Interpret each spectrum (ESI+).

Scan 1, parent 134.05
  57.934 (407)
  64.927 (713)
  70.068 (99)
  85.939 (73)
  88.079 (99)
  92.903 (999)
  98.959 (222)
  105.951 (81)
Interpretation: Likely inorganic or metal-containing ion. Confidence 0.80. tR 1105 s.

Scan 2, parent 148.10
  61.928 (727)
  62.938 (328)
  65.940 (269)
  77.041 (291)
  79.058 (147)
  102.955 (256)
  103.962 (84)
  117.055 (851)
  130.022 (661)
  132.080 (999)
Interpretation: Likely inorganic or metal-containing ion. This scan alone may not settle the call. Confidence 0.78. tR 1106 s.

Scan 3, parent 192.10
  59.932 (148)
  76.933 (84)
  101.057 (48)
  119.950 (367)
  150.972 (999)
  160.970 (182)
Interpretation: Likely inorganic or metal-containing ion. This scan alone may not settle the call. Confidence 0.78. tR 1106 s.

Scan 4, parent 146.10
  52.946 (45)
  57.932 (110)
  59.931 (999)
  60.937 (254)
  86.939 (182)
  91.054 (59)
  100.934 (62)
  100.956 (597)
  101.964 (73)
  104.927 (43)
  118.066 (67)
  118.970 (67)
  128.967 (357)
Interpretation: Likely inorganic or metal-containing ion. Confidence 0.80. tR 1106 s.

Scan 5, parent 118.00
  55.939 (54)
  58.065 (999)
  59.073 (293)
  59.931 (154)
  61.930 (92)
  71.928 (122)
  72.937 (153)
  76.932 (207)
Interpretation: Likely inorganic or metal-containing ion. This scan alone may not settle the call. Confidence 0.78. tR 1106 s.

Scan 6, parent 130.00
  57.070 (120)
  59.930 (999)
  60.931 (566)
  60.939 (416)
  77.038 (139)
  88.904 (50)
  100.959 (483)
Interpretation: Likely inorganic or metal-containing ion. Confidence 0.80. tR 1107 s.

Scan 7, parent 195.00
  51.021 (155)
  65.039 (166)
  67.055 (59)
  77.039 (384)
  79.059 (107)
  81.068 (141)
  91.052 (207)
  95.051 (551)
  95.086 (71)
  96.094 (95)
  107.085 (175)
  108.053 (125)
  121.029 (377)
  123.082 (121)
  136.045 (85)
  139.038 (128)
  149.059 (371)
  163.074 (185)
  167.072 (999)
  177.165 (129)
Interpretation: No confident formula. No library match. tR 1107 s.

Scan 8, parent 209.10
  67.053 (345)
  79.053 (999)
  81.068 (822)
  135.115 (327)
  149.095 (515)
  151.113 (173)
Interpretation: Likely inorganic or metal-containing ion. This scan alone may not settle the call. Confidence 0.78. tR 1107 s.

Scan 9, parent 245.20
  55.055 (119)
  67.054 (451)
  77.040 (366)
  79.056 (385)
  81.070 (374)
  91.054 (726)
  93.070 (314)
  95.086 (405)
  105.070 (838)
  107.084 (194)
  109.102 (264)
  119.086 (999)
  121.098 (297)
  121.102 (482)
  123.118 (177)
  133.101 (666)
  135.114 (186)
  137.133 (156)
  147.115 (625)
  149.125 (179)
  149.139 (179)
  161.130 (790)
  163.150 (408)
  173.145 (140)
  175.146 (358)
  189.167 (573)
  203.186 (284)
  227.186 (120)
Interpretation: Likely inorganic or metal-containing ion. This scan alone may not settle the call. Confidence 0.78. tR 1107 s.

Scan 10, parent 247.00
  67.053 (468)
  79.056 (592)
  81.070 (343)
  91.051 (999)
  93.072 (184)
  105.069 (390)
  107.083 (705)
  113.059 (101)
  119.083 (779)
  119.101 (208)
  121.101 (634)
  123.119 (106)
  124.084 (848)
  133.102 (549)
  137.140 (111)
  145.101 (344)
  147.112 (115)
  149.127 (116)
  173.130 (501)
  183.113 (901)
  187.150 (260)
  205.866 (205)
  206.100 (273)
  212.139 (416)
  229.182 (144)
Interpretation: Likely inorganic or metal-containing ion. This scan alone may not settle the call. Confidence 0.78. tR 1107 s.

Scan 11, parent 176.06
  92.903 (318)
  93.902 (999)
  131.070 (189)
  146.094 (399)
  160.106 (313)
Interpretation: Likely inorganic or metal-containing ion. This scan alone may not settle the call. Confidence 0.78. tR 1107 s.

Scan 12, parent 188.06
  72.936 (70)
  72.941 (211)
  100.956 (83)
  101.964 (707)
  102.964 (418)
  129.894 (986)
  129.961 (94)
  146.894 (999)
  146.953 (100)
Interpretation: Likely inorganic or metal-containing ion. Confidence 0.80. tR 1108 s.

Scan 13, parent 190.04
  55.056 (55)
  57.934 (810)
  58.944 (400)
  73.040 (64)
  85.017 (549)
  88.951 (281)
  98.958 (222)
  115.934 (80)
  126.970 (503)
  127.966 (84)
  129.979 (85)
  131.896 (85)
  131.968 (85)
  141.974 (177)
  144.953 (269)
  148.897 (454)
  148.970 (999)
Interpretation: Likely inorganic or metal-containing ion. This scan alone may not settle the call. Confidence 0.78. tR 1108 s.

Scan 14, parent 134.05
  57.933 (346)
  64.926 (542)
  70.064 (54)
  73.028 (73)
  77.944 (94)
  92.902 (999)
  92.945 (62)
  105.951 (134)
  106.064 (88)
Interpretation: Likely inorganic or metal-containing ion. Confidence 0.80. tR 1108 s.

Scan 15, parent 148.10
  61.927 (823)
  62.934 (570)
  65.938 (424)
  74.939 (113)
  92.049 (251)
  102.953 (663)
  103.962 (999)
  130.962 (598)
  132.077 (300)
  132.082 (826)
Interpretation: Likely inorganic or metal-containing ion. This scan alone may not settle the call. Confidence 0.78. tR 1108 s.

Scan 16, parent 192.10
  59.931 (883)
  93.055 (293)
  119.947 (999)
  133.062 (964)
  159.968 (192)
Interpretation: Likely inorganic or metal-containing ion. This scan alone may not settle the call. Confidence 0.78. tR 1108 s.

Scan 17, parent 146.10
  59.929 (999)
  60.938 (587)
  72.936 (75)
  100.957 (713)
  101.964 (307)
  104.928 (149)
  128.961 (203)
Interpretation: Likely inorganic or metal-containing ion. Confidence 0.80. tR 1108 s.

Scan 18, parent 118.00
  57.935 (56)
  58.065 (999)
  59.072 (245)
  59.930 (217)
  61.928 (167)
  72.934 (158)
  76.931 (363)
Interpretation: Likely inorganic or metal-containing ion. This scan alone may not settle the call. Confidence 0.78. tR 1109 s.

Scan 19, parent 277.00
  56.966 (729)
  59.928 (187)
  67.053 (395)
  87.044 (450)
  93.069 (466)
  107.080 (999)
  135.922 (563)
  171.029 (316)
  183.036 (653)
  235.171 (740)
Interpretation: No confident formula. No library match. tR 1109 s.

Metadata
Species: Mus musculus
Mass spectrometer: ABI Sciex 5600 TripleTOF
Treatment: untreated control
Genotype: wild type
Material: serum
Sample: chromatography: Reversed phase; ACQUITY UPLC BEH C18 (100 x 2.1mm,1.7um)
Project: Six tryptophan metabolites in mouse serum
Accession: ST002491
